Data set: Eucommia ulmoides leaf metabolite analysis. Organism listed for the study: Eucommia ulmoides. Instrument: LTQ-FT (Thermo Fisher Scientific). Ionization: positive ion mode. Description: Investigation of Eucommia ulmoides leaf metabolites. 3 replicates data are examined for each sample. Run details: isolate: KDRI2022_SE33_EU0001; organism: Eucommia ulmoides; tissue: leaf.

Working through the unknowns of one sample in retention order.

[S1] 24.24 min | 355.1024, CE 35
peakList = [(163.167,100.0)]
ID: Composition C16H19O9+; not identified further. A better scan would help confirm this. Some main peaks are unassigned, so the spectrum may be mixed.

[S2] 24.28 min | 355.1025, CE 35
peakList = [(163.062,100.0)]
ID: Composition C16H19O9+; not identified further. A better scan would help confirm this. Some main peaks are unassigned, so the spectrum may be mixed.

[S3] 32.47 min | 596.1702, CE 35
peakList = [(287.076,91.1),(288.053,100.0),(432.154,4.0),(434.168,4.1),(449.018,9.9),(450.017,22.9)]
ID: Ion formula probably C27H31O15+. The selected precursor is its M+1 isotope peak.

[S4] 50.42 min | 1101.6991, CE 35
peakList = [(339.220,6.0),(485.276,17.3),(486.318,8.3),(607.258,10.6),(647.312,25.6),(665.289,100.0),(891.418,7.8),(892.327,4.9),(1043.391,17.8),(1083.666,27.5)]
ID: Tentatively Aureobasidin A, CCC(C)C1NC(=O)C2CCCN2C(=O)C(Cc2ccccc2)N(C)C(=O)C(Cc2ccccc2)NC(=O)C(C(C)C)N(C)C(=O)C(C(C)CC)OC(=O)C(C(C)(C)O)N(C)C(=O)C(CC(C)C)NC(=O)C(C(C)C)N(C)C1=O or a related isomer (C60H92N8O11, [M+H]+). A better scan would help confirm this. (p = 0.52).
Ranked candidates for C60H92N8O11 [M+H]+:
Aureobasidin A, CCC(C)C1NC(=O)C2CCCN2C(=O)C(Cc2ccccc2)N(C)C(=O)C(Cc2ccccc2)NC(=O)C(C(C)C)N(C)C(=O)C(C(C)CC)OC(=O)C(C(C)(C)O)N(C)C(=O)C(CC(C)C)NC(=O)C(C(C)C)N(C)C1=O 0.52
CCC(C)C1OC(=O)C(C(C)(C)O)N(C)C(=O)C(CC(C)C)NC(=O)C(C(C)C)N(C)C(=O)C(CC(C)C)NC(=O)C2CCCN2C(=O)C(Cc2ccccc2)N(C)C(=O)C(Cc2ccccc2)NC(=O)C(C(C)C)N(C)C1=O 0.11
CCC(C)C1N=C(O)C2CCCN2C(=O)C(C(O)c2ccccc2)N(C)C(=O)C(Cc2ccccc2)N=C(O)C(C(C)C)N(C)C(=O)C(C(C)CC)OC(=O)C(C(C)C)N(C)C(=O)C(CC(C)C)N=C(O)C(C(C)C)N(C)C1=O 0.07
CCC(C)C1NC(=O)C2CCCN2C(=O)C(Cc2ccccc2)N(C)C(=O)C(Cc2ccccc2)NC(=O)C(C(C)C)N(C)C(=O)C(C(C)CC)OC(=O)C(C(O)CC)N(C)C(=O)C(CC(C)C)NC(=O)C(C(C)C)N(C)C1=O 0.05
CCC(C)C1NC(=O)C2CCCN2C(=O)C(Cc2ccccc2)N(C)C(=O)C(Cc2ccccc2)NC(=O)C(C(C)C)N(C)C(=O)C(C(C)CC)OC(=O)C(C(C)CO)N(C)C(=O)C(CC(C)C)NC(=O)C(C(C)C)N(C)C1=O 0.05
not listed 0.20

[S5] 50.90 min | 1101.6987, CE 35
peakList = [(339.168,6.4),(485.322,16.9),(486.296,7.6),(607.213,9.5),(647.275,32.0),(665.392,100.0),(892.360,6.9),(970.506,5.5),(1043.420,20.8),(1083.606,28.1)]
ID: Tentatively Aureobasidin A, CCC(C)C1NC(=O)C2CCCN2C(=O)C(Cc2ccccc2)N(C)C(=O)C(Cc2ccccc2)NC(=O)C(C(C)C)N(C)C(=O)C(C(C)CC)OC(=O)C(C(C)(C)O)N(C)C(=O)C(CC(C)C)NC(=O)C(C(C)C)N(C)C1=O or a related isomer (C60H92N8O11, [M+H]+). Class: Peptidomimetics. (p = 0.56).
Ranked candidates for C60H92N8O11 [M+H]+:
Aureobasidin A, CCC(C)C1NC(=O)C2CCCN2C(=O)C(Cc2ccccc2)N(C)C(=O)C(Cc2ccccc2)NC(=O)C(C(C)C)N(C)C(=O)C(C(C)CC)OC(=O)C(C(C)(C)O)N(C)C(=O)C(CC(C)C)NC(=O)C(C(C)C)N(C)C1=O 0.56
CCC(C)C1OC(=O)C(C(C)(C)O)N(C)C(=O)C(CC(C)C)NC(=O)C(C(C)C)N(C)C(=O)C(CC(C)C)NC(=O)C2CCCN2C(=O)C(Cc2ccccc2)N(C)C(=O)C(Cc2ccccc2)NC(=O)C(C(C)C)N(C)C1=O 0.12
CCC(C)C1N=C(O)C2CCCN2C(=O)C(C(O)c2ccccc2)N(C)C(=O)C(Cc2ccccc2)N=C(O)C(C(C)C)N(C)C(=O)C(C(C)CC)OC(=O)C(C(C)C)N(C)C(=O)C(CC(C)C)N=C(O)C(C(C)C)N(C)C1=O 0.05
CCC(C)C1NC(=O)C2CCCN2C(=O)C(Cc2ccccc2)N(C)C(=O)C(Cc2ccccc2)NC(=O)C(C(C)C)N(C)C(=O)C(C(C)CC)OC(=O)C(C(O)CC)N(C)C(=O)C(CC(C)C)NC(=O)C(C(C)C)N(C)C1=O 0.05
CCC(C)C1NC(=O)C2CCCN2C(=O)C(Cc2ccccc2)N(C)C(=O)C(Cc2ccccc2)NC(=O)C(C(C)C)N(C)C(=O)C(C(C)CC)OC(=O)C(C(C)CO)N(C)C(=O)C(CC(C)C)NC(=O)C(C(C)C)N(C)C1=O 0.04
not listed 0.18

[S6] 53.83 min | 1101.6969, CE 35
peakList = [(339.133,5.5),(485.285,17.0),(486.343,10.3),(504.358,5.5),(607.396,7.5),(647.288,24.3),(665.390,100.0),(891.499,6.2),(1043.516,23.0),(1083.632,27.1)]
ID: Tentatively Aureobasidin A, CCC(C)C1NC(=O)C2CCCN2C(=O)C(Cc2ccccc2)N(C)C(=O)C(Cc2ccccc2)NC(=O)C(C(C)C)N(C)C(=O)C(C(C)CC)OC(=O)C(C(C)(C)O)N(C)C(=O)C(CC(C)C)NC(=O)C(C(C)C)N(C)C1=O or a related isomer (C60H92N8O11, [M+H]+). Class: Peptidomimetics. (p = 0.56).
Ranked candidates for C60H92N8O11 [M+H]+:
Aureobasidin A, CCC(C)C1NC(=O)C2CCCN2C(=O)C(Cc2ccccc2)N(C)C(=O)C(Cc2ccccc2)NC(=O)C(C(C)C)N(C)C(=O)C(C(C)CC)OC(=O)C(C(C)(C)O)N(C)C(=O)C(CC(C)C)NC(=O)C(C(C)C)N(C)C1=O 0.56
CCC(C)C1OC(=O)C(C(C)(C)O)N(C)C(=O)C(CC(C)C)NC(=O)C(C(C)C)N(C)C(=O)C(CC(C)C)NC(=O)C2CCCN2C(=O)C(Cc2ccccc2)N(C)C(=O)C(Cc2ccccc2)NC(=O)C(C(C)C)N(C)C1=O 0.11
CCC(C)C1NC(=O)C2CCCN2C(=O)C(Cc2ccccc2)N(C)C(=O)C(Cc2ccccc2)NC(=O)C(C(C)C)N(C)C(=O)C(C(C)CC)OC(=O)C(C(O)CC)N(C)C(=O)C(CC(C)C)NC(=O)C(C(C)C)N(C)C1=O 0.06
CCC(C)C1N=C(O)C2CCCN2C(=O)C(C(O)c2ccccc2)N(C)C(=O)C(Cc2ccccc2)N=C(O)C(C(C)C)N(C)C(=O)C(C(C)CC)OC(=O)C(C(C)C)N(C)C(=O)C(CC(C)C)N=C(O)C(C(C)C)N(C)C1=O 0.05
CCC(C)C1NC(=O)C2CCCN2C(=O)C(Cc2ccccc2)N(C)C(=O)C(Cc2ccccc2)NC(=O)C(C(C)C)N(C)C(=O)C(C(C)CC)OC(=O)C(C(C)(C)O)N(C)C(=O)C(C(C)CC)NC(=O)C(C(C)C)N(C)C1=O 0.03
not listed 0.19
